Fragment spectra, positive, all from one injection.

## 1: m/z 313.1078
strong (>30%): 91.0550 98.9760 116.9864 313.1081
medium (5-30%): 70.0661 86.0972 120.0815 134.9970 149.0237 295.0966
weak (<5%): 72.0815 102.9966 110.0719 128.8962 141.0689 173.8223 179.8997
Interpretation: Losses from the precursor: H2O to 295.0966. By mass alone: 120.0815 C8H10N+, 91.0550 C7H7+, 86.0972 C5H12N+. Often a marker: 91.0550 (benzyl or tropylium); isomers are possible. Retention time: 297 s.

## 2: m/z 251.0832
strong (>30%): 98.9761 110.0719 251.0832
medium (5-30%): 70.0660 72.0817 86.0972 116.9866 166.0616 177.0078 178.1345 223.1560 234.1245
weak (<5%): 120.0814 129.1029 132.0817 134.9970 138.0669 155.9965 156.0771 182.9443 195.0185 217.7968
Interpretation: By mass alone: 129.1029 C6H13N2O+, 110.0719 C5H8N3+, 86.0972 C5H12N+. Often a marker: 110.0719 (histidine immonium), 86.0972 (leucine or isoleucine immonium); isomers are possible. Retention time: 298 s.

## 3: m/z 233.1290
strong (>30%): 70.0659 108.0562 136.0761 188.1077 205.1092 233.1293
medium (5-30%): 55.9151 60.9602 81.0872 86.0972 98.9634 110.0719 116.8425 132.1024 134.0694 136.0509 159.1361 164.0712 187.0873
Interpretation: Ion formula probably C13H17N2O2+. Retention time: 298 s.
Peaks: m/z 233.1293 C13H17N2O2+ (precursor) | m/z 188.1077 C12H14NO+ (CH3NO lost) | m/z 187.0873 C11H11N2O+ (C2H6O lost) | m/z 164.0712 C9H10NO2+ (C4H7N lost) | m/z 136.0761 C8H10NO+ (C5H7NO lost) | m/z 86.0972 C5H12N+ | m/z 70.0659 C4H8N+

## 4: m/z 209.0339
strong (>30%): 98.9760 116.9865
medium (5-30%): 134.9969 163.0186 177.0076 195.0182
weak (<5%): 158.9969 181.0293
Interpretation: Probably not a sample metabolite as such: calcium adduct ion, CaC5H13O6+. Retention time: 299 s.

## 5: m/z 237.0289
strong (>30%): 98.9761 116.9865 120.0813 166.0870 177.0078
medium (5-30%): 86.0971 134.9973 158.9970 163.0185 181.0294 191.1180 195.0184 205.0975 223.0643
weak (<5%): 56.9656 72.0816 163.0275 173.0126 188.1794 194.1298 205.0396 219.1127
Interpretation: Probably not a sample metabolite as such: calcium adduct ion, CaC7H12NO4Na+. A better scan would help confirm this. Retention time: 299 s.

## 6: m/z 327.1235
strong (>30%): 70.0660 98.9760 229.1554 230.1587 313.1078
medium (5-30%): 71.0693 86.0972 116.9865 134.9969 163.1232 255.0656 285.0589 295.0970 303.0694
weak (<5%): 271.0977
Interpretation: By mass alone: 163.1232 C10H15N2+, 86.0972 C5H12N+. Retention time: 299 s.

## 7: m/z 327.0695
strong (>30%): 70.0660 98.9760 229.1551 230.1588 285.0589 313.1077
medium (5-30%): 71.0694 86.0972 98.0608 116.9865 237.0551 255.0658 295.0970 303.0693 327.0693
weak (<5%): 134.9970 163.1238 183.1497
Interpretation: Losses from the precursor: C2H2O to 285.0589. By mass alone: 98.0608 C5H8NO+, 86.0972 C5H12N+. Retention time: 299 s.

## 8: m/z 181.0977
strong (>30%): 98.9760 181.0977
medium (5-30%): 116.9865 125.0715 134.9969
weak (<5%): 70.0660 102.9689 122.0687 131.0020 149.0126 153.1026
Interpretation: Ion formula C9H13N2O2+; adduct and structure open. Possibly formed in the source. Retention time: 300 s.

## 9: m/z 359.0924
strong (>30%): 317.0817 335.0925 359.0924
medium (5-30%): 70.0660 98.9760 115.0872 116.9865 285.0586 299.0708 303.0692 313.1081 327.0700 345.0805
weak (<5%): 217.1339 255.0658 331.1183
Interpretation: Losses from the precursor: C2H2O to 317.0817, C2H4O2 to 299.0708. By mass alone: 115.0872 C5H11N2O+. Retention time: 301 s.

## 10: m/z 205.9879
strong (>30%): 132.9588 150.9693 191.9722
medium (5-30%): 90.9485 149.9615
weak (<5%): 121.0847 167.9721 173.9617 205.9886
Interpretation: Reads as inorganic or metal-containing ion. Retention time: 301 s.

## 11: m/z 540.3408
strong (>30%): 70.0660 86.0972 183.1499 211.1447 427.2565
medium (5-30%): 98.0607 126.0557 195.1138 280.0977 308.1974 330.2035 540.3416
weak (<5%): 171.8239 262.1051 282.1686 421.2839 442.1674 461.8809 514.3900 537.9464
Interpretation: [M+H]+ of C26H45N5O7; a weak lead is CCC(C)C(N)C(=O)N1CCCC1C(=O)N1CCCC1C(=O)NC(CC(C)C)C(=O)NC(C(=O)O)C(C)O or something close to it. Retention time: 302 s.
Candidates for C26H45N5O7 [M+H]+, with the chance of each: CCC(C)C(N)C(=O)N1CCCC1C(=O)N1CCCC1C(=O)NC(CC(C)C)C(=O)NC(C(=O)O)C(C)O: 28% | CCC(C)C(N)C(=O)N1CCCC1C(=O)N1CCCC1C(=O)NC(C(=O)NC(C(=O)O)C(C)O)C(C)CC (in silico): 3% | CC(C)CC(N)C(=O)N1CCCC1C(=O)N1CCCC1C(=O)NC(CC(C)C)C(=O)NC(C(=O)O)C(C)O (in silico): 3% | none of these: 66%
Peaks: m/z 540.3416 C26H46N5O7+ (precursor) | m/z 427.2565 C20H35N4O6+ | m/z 330.2035 C15H28N3O5+ | m/z 308.1974 C16H26N3O3+ | m/z 280.0977 C17H14NO3+ | m/z 211.1447 C11H19N2O2+ | m/z 195.1138 C10H15N2O2+ | m/z 183.1499 C10H19N2O+ | m/z 126.0557 C6H8NO2+ | m/z 98.0607 C5H8NO+ | m/z 86.0972 C5H12N+ | m/z 70.0660 C4H8N+

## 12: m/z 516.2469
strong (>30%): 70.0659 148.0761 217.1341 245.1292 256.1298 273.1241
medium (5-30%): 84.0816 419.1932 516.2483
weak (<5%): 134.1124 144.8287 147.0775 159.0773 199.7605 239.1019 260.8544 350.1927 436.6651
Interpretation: Ion formula probably C25H34N5O7+. Retention time: 302 s.
Peaks: m/z 516.2483 C25H34N5O7+ (precursor) | m/z 419.1932 C20H27N4O6+ (C5H7NO lost) | m/z 273.1241 C15H17N2O3+ | m/z 256.1298 C11H18N3O4+ | m/z 245.1292 C14H17N2O2+ | m/z 217.1341 C13H17N2O+ | m/z 148.0761 C9H10NO+ | m/z 84.0816 C5H10N+ | m/z 70.0659 C4H8N+

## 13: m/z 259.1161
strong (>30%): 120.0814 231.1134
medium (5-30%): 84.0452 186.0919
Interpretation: By mass alone: 120.0814 C8H10N+, 84.0452 C4H6NO+. Often a marker: 120.0814 (phenylalanine immonium), 84.0452 (glutamate or glutamine fragment); isomers are possible. Retention time: 303 s.

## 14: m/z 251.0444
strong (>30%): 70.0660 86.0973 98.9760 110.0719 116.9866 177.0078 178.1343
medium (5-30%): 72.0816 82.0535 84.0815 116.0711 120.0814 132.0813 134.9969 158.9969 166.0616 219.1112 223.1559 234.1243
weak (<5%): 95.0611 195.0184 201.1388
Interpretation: By mass alone: 116.0711 C5H10NO2+, 110.0719 C5H8N3+, 84.0815 C5H10N+. Often a marker: 110.0719 (histidine immonium), 84.0815 (lysine or pipecolate immonium); isomers are possible. Retention time: 303 s.

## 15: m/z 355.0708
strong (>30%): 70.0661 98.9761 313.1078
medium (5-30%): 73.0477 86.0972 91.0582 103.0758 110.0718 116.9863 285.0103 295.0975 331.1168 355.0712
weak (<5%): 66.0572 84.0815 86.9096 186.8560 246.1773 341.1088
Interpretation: By mass alone: 110.0718 C5H8N3+, 103.0758 C5H11O2+, 86.0972 C5H12N+. Retention time: 303 s.

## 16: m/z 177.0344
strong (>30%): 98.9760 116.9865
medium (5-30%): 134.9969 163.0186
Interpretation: Probably not a sample metabolite as such: calcium adduct ion, CaC7H9N2O+. Retention time: 303 s.

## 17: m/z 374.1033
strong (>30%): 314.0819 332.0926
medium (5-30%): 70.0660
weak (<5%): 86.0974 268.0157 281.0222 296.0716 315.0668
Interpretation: Losses from the precursor: C2H2O to 332.0926, C2H4O2 to 314.0819. Tentative formulas, best first: C22H16NO5+ 0.72. If C22H16NO5+: fragment formulas: 332.0926 C20H14NO4+, 314.0819 C20H12NO3+. Retention time: 304 s.

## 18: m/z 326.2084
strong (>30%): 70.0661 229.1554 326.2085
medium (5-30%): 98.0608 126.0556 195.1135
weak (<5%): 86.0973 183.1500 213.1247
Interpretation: [M+H]+ of C16H27N3O4; a weak lead is Pro-Pro-Ile, CCC(C)C(NC(=O)C1CCCN1C(=O)C1CCCN1)C(=O)O or something close to it. Retention time: 304 s.
Candidates for C16H27N3O4 [M+H]+, with the chance of each: Pro-Pro-Ile, CCC(C)C(NC(=O)C1CCCN1C(=O)C1CCCN1)C(=O)O: 5% | Pro-Pro-Leu, CC(C)CC(NC(=O)C1CCCN1C(=O)C1CCCN1)C(=O)O: 5% | none of these: 90%
Peaks: m/z 326.2085 C16H28N3O4+ (precursor) | m/z 229.1554 C11H21N2O3+ (C5H7NO lost) | m/z 213.1247 C10H17N2O3+ | m/z 195.1135 C10H15N2O2+ | m/z 126.0556 C6H8NO2+ | m/z 98.0608 C5H8NO+ | m/z 86.0973 C5H12N+ | m/z 70.0661 C4H8N+

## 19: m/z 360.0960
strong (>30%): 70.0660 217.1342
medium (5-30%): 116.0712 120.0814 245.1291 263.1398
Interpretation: By mass alone: 120.0814 C8H10N+, 116.0712 C5H10NO2+. Retention time: 305 s.

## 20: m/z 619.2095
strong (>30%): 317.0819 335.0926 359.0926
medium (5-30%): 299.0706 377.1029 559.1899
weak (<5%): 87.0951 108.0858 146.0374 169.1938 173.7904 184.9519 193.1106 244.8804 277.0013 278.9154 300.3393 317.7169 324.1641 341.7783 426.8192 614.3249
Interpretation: Tentative formulas, best first: C36H31N2O8+ 0.30. Retention time: 305 s.

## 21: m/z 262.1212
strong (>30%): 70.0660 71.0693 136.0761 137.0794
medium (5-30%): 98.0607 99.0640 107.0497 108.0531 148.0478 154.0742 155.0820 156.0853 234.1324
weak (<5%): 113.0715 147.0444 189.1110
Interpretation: By mass alone: 155.0820 C7H11N2O2+, 136.0761 C8H10NO+, 107.0497 C7H7O+, 98.0607 C5H8NO+. Often a marker: 136.0761 (tyrosine immonium); isomers are possible. Retention time: 307 s.

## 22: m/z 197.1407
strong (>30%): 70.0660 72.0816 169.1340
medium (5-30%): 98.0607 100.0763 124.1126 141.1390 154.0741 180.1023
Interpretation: By mass alone: 169.1340 C9H17N2O+, 141.1390 C8H17N2+, 124.1126 C8H14N+, 100.0763 C5H10NO+, 98.0607 C5H8NO+. Retention time: 307 s.

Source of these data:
Source: Bacillus amyloliquefaciens
Acquired on: Q Exactive
Preparation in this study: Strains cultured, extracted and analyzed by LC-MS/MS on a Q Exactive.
Strain: GZYCT-4
Title: Tiny Earth JGI strains Batch 1
